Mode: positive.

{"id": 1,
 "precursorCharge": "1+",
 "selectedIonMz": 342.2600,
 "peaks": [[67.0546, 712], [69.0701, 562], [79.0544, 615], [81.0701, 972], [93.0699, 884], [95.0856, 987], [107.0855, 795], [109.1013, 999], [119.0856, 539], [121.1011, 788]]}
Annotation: By mass alone: 121.1011 C9H13+, 119.0856 C9H11+, 109.1013 C8H13+, 107.0855 C8H11+, 95.0856 C7H11+, 93.0699 C7H9+, 81.0701 C6H9+, 79.0544 C6H7+, 69.0701 C5H9+, 67.0546 C5H7+. Formula: undetermined. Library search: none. tR 4.3 min.

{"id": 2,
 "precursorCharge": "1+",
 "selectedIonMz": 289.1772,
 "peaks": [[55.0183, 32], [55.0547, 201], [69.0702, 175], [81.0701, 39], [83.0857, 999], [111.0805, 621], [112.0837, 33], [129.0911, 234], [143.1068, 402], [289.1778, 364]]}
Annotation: By mass alone: 143.1068 C8H15O2+, 83.0857 C6H11+, 69.0702 C5H9+, 55.0547 C4H7+. Formula: undetermined. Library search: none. tR 4.1 min.

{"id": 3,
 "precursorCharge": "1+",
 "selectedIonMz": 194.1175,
 "peaks": [[58.0656, 168, "C3H8N+"], [89.0598, 27], [93.0697, 17], [95.0854, 20], [107.0492, 25, "C7H7O+"], [119.0856, 18], [135.0442, 544, "C8H7O2+"], [136.0475, 22], [137.0959, 17], [194.1176, 999, "precursor"]]}
Annotation: C11H16NO2+; most likely C11H16NO2 as [M]+. No structure assigned. tR 4.3 min.
Chance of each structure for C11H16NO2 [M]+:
- (4-carboxyphenyl)methyl-trimethylazanium, C[N+](C)(C)Cc1ccc(C(=O)O)cc1, p=57%
- (3-carboxyphenyl)methyl-trimethylazanium, C[N+](C)(C)Cc1cccc(C(=O)O)c1, p=6%
- other, p=37%

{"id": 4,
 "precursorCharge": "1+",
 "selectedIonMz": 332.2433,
 "peaks": [[69.0702, 676, "C5H9+"], [81.0701, 762, "C6H9+"], [83.0858, 602, "C6H11+"], [95.0855, 840, "C7H11+"], [97.1011, 555, "C7H13+"], [109.1013, 702, "C8H13+"], [113.0960, 575, "C7H13O+"], [153.0913, 736, "C9H13O2+"], [265.1796, 999, "C16H25O3+"], [314.2687, 627]]}
Annotation: Tentative composition C17H34NO5+. This scan alone may not settle the call. tR 4.1 min.

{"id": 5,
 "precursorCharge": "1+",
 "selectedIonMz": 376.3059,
 "peaks": [[67.0546, 279, "C5H7+"], [71.0495, 597, "C4H7O+"], [81.0701, 296, "C6H9+"], [109.1013, 442, "C8H13+"], [125.0962, 250, "C8H13O+"], [155.1067, 395, "C9H15O2+"], [173.1174, 999, "C9H17O3+"], [187.1330, 699, "C10H19O3+"], [203.1278, 245, "C10H19O4+"], [277.2159, 229, "C18H29O2+"]]}
Annotation: C20H42NO5+; most likely C20H38O5 as [M+NH4]+. No structure assigned. tR 4.0 min.

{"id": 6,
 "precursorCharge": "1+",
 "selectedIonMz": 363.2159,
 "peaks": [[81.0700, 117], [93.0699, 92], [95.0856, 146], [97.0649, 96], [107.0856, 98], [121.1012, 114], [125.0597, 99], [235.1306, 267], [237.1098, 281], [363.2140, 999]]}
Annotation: By mass alone: 121.1012 C9H13+, 107.0856 C8H11+, 97.0649 C6H9O+, 95.0856 C7H11+, 93.0699 C7H9+, 81.0700 C6H9+. Formula: undetermined. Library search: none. tR 4.2 min.

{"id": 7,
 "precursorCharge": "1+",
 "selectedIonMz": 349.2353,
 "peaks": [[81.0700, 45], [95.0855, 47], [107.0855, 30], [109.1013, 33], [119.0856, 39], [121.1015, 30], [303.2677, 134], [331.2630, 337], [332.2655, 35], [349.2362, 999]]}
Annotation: Composition C21H33O4+; not identified further. tR 4.1 min.

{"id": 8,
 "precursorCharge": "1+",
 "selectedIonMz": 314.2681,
 "peaks": [[69.0702, 502, "C5H9+"], [81.0700, 844, "C6H9+"], [83.0493, 989, "C5H7O+"], [93.0699, 530, "C7H9+"], [95.0856, 930, "C7H11+"], [109.1013, 711, "C8H13+"], [121.1012, 546, "C9H13+"], [125.0962, 521, "C8H13O+"], [251.2004, 999, "C16H27O2+"], [265.1796, 642]]}
Annotation: Tentatively the lipid FA 18:2;O (C18H32O3, [M+NH4]+). tR 4.3 min.

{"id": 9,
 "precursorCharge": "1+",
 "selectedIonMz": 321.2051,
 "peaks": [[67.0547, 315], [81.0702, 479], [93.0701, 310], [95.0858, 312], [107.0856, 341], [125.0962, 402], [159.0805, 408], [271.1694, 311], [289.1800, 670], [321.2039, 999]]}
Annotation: Losses from the precursor: CH4O to 289.1800. Tentative formulas, best first: C19H29O4+ (100% of fragment height). The first would be C19H28O4 as [M+H]+. If C19H29O4+: peaks explained: 289.1800 C18H25O3+, 271.1694 C18H23O2+, 159.0805 C11H11O+, 125.0962 C8H13O+, 107.0856 C8H11+, 95.0858 C7H11+, 93.0701 C7H9+, 81.0702 C6H9+, 67.0547 C5H7+. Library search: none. tR 4.2 min.

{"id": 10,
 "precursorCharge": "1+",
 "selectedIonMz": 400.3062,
 "peaks": [[69.0702, 808, "C5H9+"], [81.0701, 215, "C6H9+"], [101.0962, 999, "C6H13O+"], [109.1012, 393, "C8H13+"], [117.0701, 190, "C9H9+"], [119.0855, 230, "C9H11+"], [133.1013, 206, "C10H13+"], [161.0961, 284, "C11H13O+"], [201.1272, 186, "C14H17O+"], [305.2101, 221, "C19H29O3+"]]}
Annotation: C22H42NO5+; most likely C22H38O5 as [M+NH4]+. No structure assigned. tR 4.2 min.

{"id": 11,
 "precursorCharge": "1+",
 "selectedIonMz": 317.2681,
 "peaks": [[57.0704, 486, "C4H9+"], [67.0545, 407, "C5H7+"], [69.0702, 494, "C5H9+"], [71.0859, 432, "C5H11+"], [81.0701, 999, "C6H9+"], [83.0857, 651, "C6H11+"], [95.0856, 850, "C7H11+"], [97.1013, 461, "C7H13+"], [109.1013, 581, "C8H13+"], [121.1012, 416, "C9H13+"]]}
Annotation: [M+H]+ of C18H36O4; probably 9,10-Dihydroxystearic acid, CCCCCCCCC(O)C(O)CCCCCCCC(=O)O or a near isomer. Likely class: Fatty Acyls. tR 4.1 min.

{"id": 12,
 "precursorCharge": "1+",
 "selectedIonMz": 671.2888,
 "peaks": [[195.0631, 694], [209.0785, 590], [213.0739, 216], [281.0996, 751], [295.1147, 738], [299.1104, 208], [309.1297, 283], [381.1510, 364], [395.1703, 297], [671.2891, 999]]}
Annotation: Formula: undetermined. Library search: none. tR 4.1 min.

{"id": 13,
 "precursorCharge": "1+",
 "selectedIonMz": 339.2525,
 "peaks": [[67.0545, 224, "C5H7+"], [81.0701, 250, "C6H9+"], [93.0700, 218, "C7H9+"], [95.0856, 226, "C7H11+"], [107.0855, 211, "C8H11+"], [119.0856, 244, "C9H11+"], [133.0648, 275, "C9H9O+"], [303.2314, 358, "C20H31O2+"], [321.2407, 745], [339.2515, 999, "precursor"]]}
Annotation: C20H35O4+; most likely C20H34O4 as [M+H]+. No structure assigned. tR 4.0 min.

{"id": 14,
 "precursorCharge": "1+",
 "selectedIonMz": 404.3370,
 "peaks": [[81.0700, 934, "C6H9+"], [93.0700, 741, "C7H9+"], [95.0855, 998, "C7H11+"], [107.0857, 708, "C8H11+"], [109.1014, 999, "C8H13+"], [121.1012, 998, "C9H13+"], [135.1166, 725, "C10H15+"], [277.2145, 950], [351.2552, 849], [369.2628, 764]]}
Annotation: C22H46NO5+; most likely C22H42O5 as [M+NH4]+. No structure assigned. tR 4.0 min.

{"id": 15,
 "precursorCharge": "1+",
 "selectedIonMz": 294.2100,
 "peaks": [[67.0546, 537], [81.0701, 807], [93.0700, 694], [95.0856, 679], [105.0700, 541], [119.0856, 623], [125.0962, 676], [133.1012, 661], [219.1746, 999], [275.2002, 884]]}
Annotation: By mass alone: 93.0700 C7H9+, 81.0701 C6H9+, 67.0546 C5H7+. Formula: undetermined. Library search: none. tR 4.3 min.

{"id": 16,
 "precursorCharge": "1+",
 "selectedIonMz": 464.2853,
 "peaks": [[55.0547, 111, "C4H7+"], [69.0702, 274, "C5H9+"], [83.0493, 999, "C5H7O+"], [97.0648, 444, "C6H9O+"], [101.0597, 525, "C5H9O2+"], [115.0754, 528, "C6H11O2+"], [129.0910, 588, "C7H13O2+"], [183.1017, 110, "C10H15O3+"], [197.1172, 76, "C11H17O3+"], [229.1436, 72, "C12H21O4+"]]}
Annotation: Tentatively CCCCC(O)CC(=O)OC(CCC)CC(=O)OC(CC)CC(=O)OC(C)CC(=O)O or a related isomer (C22H38O9, [M+NH4]+). tR 4.2 min.

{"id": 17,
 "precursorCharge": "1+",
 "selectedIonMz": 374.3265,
 "peaks": [[69.0702, 339, "C5H9+"], [83.0857, 384, "C6H11+"], [109.1012, 274, "C8H13+"], [111.0806, 265, "C7H11O+"], [115.0754, 249, "C6H11O2+"], [129.0910, 362, "C7H13O2+"], [171.1379, 450, "C10H19O2+"], [173.1176, 348, "C9H17O3+"], [193.1224, 999, "C12H17O2+"], [225.1487, 711]]}
Annotation: C21H44NO4+; most likely C21H40O4 as [M+NH4]+. No structure assigned. This scan alone may not settle the call. tR 4.3 min.

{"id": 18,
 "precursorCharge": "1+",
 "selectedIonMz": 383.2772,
 "peaks": [[81.0700, 35, "C6H9+"], [93.0700, 28, "C7H9+"], [95.0856, 25, "C7H11+"], [105.0702, 26, "C8H9+"], [107.0856, 31, "C8H11+"], [119.0855, 27, "C9H11+"], [131.0859, 23, "C10H11+"], [255.1203, 45], [265.1411, 69], [383.2770, 999, "precursor"]]}
Annotation: Tentative composition C22H39O5+. Another ion of the same compound would help confirm this. tR 4.0 min.

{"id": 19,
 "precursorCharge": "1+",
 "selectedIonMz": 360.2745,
 "peaks": [[67.0546, 258, "C5H7+"], [81.0701, 321, "C6H9+"], [95.0856, 407, "C7H11+"], [109.1013, 416, "C8H13+"], [121.1012, 249, "C9H13+"], [133.1012, 314, "C10H13+"], [173.1174, 396, "C9H17O3+"], [275.2003, 999, "C18H27O2+"], [293.2109, 551, "C18H29O3+"], [307.2265, 237, "C19H31O3+"]]}
Annotation: Tentatively the lipid FA 18:2;O3 methyl ester (C19H34O5, [M+NH4]+). tR 4.2 min.

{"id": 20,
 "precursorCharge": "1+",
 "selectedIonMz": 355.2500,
 "peaks": [[67.0546, 193, "C5H7+"], [69.0702, 999, "C5H9+"], [81.0700, 227, "C6H9+"], [83.0493, 257, "C5H7O+"], [95.0855, 262, "C7H11+"], [101.0962, 966, "C6H13O+"], [109.1012, 247, "C8H13+"], [133.1013, 215, "C10H13+"], [277.2160, 175, "C18H29O2+"], [305.2109, 207, "C19H29O3+"]]}
Annotation: C20H35O5+; most likely C20H34O5 as [M+H]+. No structure assigned. tR 4.2 min.

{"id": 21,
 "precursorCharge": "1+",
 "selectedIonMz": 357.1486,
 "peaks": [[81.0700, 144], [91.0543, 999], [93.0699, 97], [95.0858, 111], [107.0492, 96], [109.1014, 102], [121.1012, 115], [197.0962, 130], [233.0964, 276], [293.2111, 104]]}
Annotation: Tentative formulas, best first: C24H21O3+ (88% of fragment height). If C24H21O3+: peaks explained: 233.0964 C17H13O+, 197.0962 C14H13O+, 121.1012 C9H13+, 109.1014 C8H13+, 107.0492 C7H7O+, 95.0858 C7H11+, 93.0699 C7H9+, 91.0543 C7H7+, 81.0700 C6H9+. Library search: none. tR 4.1 min.

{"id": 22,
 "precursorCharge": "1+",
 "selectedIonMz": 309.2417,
 "peaks": [[69.0702, 899, "C5H9+"], [81.0700, 999, "C6H9+"], [93.0699, 510, "C7H9+"], [95.0855, 583, "C7H11+"], [107.0855, 466, "C8H11+"], [121.1012, 581, "C9H13+"], [125.0961, 563, "C8H13O+"], [135.1168, 666, "C10H15+"], [147.1168, 440, "C11H15+"], [277.2157, 689, "C18H29O2+"]]}
Annotation: Tentatively the lipid FA 18:3;O methyl ester (C19H32O3, [M+H]+). tR 4.1 min.

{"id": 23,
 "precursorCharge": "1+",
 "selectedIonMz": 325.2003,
 "peaks": [[57.0704, 130, "C4H9+"], [81.0701, 91, "C6H9+"], [95.0856, 81, "C7H11+"], [153.0546, 87, "C8H9O3+"], [209.1174, 999, "C12H17O3+"], [237.1122, 914, "C13H17O4+"], [269.1382, 209, "C14H21O5+"], [275.2002, 95], [293.1744, 78, "C17H25O4+"], [307.2268, 113]]}
Annotation: C18H29O5+; most likely C18H28O5 as [M+H]+. No structure assigned. tR 4.2 min.

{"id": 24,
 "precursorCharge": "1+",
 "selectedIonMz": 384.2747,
 "peaks": [[59.0609, 336], [69.0702, 364, "C5H9+"], [81.0701, 485, "C6H9+"], [93.0700, 389, "C7H9+"], [95.0855, 562, "C7H11+"], [107.0493, 340, "C7H7O+"], [109.1014, 402, "C8H13+"], [131.0856, 379, "C10H11+"], [133.1015, 325, "C10H13+"], [384.2745, 999, "precursor"]]}
Annotation: Tentative composition C21H38NO5+. tR 4.2 min.

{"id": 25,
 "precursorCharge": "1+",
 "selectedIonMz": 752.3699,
 "peaks": [[69.0338, 999, "C4H5O+"], [83.0493, 156, "C5H7O+"], [87.0442, 72, "C4H7O2+"], [101.0598, 59, "C5H9O2+"], [155.0704, 376, "C8H11O3+"], [169.0860, 77, "C9H13O3+"], [173.0810, 46, "C8H13O4+"], [241.1071, 38], [259.1177, 43, "C12H19O6+"]]}
Annotation: C34H58NO17+; most likely C34H54O17 as [M+NH4]+. No structure assigned. Likely class: Carboxylic acids and derivatives. tR 4.2 min.
Chance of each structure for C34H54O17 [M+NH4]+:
- CCOC(=O)CC(C)OC(=O)CC(C)OC(=O)CC(C)OC(=O)CC(C)OC(=O)CC(C)OC(=O)CC(C)OC(=O)CC(C)OC(=O)CC(C)O (in silico), p=21%
- other, p=79%

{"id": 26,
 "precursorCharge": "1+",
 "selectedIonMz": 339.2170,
 "peaks": [[62.0605, 999], [93.0700, 243, "C7H9+"], [107.0856, 301, "C8H11+"], [125.0962, 224, "C8H13O+"], [147.1166, 239, "C11H15+"], [159.0808, 225, "C11H11O+"], [196.1334, 617], [214.1439, 777], [289.1793, 466, "C18H25O3+"], [320.2588, 433]]}
Annotation: Tentative composition C19H31O5+. tR 4.0 min.
Chance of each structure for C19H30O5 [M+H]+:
- Shiromodiol diacetate, CC(=O)OC1CC(C)=CCCC2(C)OC2C(OC(C)=O)C1C(C)C, p=14%
- other, p=86%

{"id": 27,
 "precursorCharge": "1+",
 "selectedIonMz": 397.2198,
 "peaks": [[69.0702, 87, "C5H9+"], [101.0962, 87, "C6H13O+"], [141.0523, 35, "C5H10NaO3+"], [155.0680, 35, "C6H12NaO3+"], [251.1254, 32, "C12H20NaO4+"], [255.1203, 102, "C11H20NaO5+"], [265.1409, 250, "C13H22NaO4+"], [269.1358, 185, "C12H22NaO5+"], [279.1564, 214, "C14H24NaO4+"], [397.2202, 999, "precursor"]]}
Annotation: C19H34NaO7+; most likely C19H34O7 as [M+Na]+. No structure assigned. tR 4.3 min.
Chance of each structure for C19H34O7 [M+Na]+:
- CCC(C)C(O)C(=O)OC(C(=O)OC(C(=O)OC)C(C)CC)C(C)CC (in silico), p=13%
- other, p=87%

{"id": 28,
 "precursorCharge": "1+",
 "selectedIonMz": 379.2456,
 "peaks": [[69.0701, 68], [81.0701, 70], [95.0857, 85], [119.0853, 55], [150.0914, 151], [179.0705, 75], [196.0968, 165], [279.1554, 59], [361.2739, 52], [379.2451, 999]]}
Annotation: By mass alone: 119.0853 C9H11+, 95.0857 C7H11+, 81.0701 C6H9+, 69.0701 C5H9+. Formula: undetermined. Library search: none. tR 4.3 min.

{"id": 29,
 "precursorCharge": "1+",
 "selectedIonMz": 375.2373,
 "peaks": [[55.0547, 99, "C4H7+"], [69.0702, 862, "C5H9+"], [83.0493, 100, "C5H7O+"], [83.0857, 324, "C6H11+"], [97.0649, 518, "C6H9O+"], [101.0598, 119, "C5H9O2+"], [111.0805, 376, "C7H11O+"], [115.0754, 473, "C6H11O2+"], [129.0911, 999, "C7H13O2+"], [143.1068, 235, "C8H15O2+"]]}
Annotation: Tentative composition C19H35O7+. tR 4.3 min.

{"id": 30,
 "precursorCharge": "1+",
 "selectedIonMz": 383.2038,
 "peaks": [[141.0523, 50, "C5H10NaO3+"], [237.1099, 43, "C11H18NaO4+"], [241.1047, 107, "C10H18NaO5+"], [251.1253, 43, "C12H20NaO4+"], [255.1201, 83, "C11H20NaO5+"], [265.1409, 350, "C13H22NaO4+"], [266.1442, 21], [269.1357, 86, "C12H22NaO5+"], [279.1564, 22, "C14H24NaO4+"], [383.2044, 999, "precursor"]]}
Annotation: Tentative composition C18H32NaO7+. tR 4.0 min.

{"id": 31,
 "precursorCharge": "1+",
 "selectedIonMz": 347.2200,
 "peaks": [[81.0701, 73, "C6H9+"], [93.0700, 60, "C7H9+"], [95.0856, 82, "C7H11+"], [107.0856, 64, "C8H11+"], [109.1014, 56, "C8H13+"], [121.1013, 93, "C9H13+"], [133.1012, 52, "C10H13+"], [249.1850, 348, "C16H25O2+"], [281.2108, 190, "C17H29O3+"], [347.2198, 999, "precursor"]]}
Annotation: C21H31O4+; most likely C21H30O4 as [M+H]+. No structure assigned. This scan alone may not settle the call. tR 4.2 min.
Chance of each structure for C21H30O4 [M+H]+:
- Corticosterone, CC12CCC(=O)C=C1CCC1C2C(O)CC2(C)C(C(=O)CO)CCC12, p=11%
- other, p=89%

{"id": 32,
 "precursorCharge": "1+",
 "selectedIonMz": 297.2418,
 "peaks": [[67.0546, 536, "C5H7+"], [81.0701, 899, "C6H9+"], [83.0857, 277, "C6H11+"], [95.0856, 999, "C7H11+"], [109.1013, 535, "C8H13+"], [121.1012, 380, "C9H13+"], [123.1168, 288, "C9H15+"], [135.1169, 277, "C10H15+"], [265.1798, 413], [279.2313, 319, "C18H31O2+"]]}
Annotation: Tentatively the lipid FA 18:1;O2 (C18H34O4, [M+H-H2O]+). tR 4.2 min.

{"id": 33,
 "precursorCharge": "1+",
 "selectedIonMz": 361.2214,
 "peaks": [[55.0547, 322, "C4H7+"], [69.0702, 488, "C5H9+"], [83.0493, 464, "C5H7O+"], [83.0857, 457, "C6H11+"], [97.0649, 310, "C6H9O+"], [101.0598, 464, "C5H9O2+"], [111.0805, 539, "C7H11O+"], [115.0754, 999, "C6H11O2+"], [129.0910, 722, "C7H13O2+"], [143.1068, 325, "C8H15O2+"]]}
Annotation: Tentative composition C18H33O7+. Another ion of the same compound would help confirm this. tR 4.0 min.

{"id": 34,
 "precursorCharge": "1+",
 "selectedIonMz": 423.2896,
 "peaks": [[69.0702, 39], [71.0858, 999, "C5H11+"], [81.0701, 60, "C6H9+"], [95.0856, 78, "C7H11+"], [99.0805, 109, "C6H11O+"], [109.1013, 44, "C8H13+"], [119.0859, 40, "C9H11+"], [225.1277, 700, "C16H17O+"], [226.1305, 52], [243.1382, 111, "C16H19O2+"]]}
Annotation: Tentative composition C28H39O3+. tR 4.4 min.

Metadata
Source given for the study: environmental samples
Acquired on: Q Exactive
Preparation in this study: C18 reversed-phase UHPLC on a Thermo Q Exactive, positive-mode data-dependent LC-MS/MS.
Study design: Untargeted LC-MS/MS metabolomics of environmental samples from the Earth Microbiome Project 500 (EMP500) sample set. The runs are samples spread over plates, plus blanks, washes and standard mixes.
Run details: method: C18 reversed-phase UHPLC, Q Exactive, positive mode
Data set: EMP 500 Metabolomics
Keywords: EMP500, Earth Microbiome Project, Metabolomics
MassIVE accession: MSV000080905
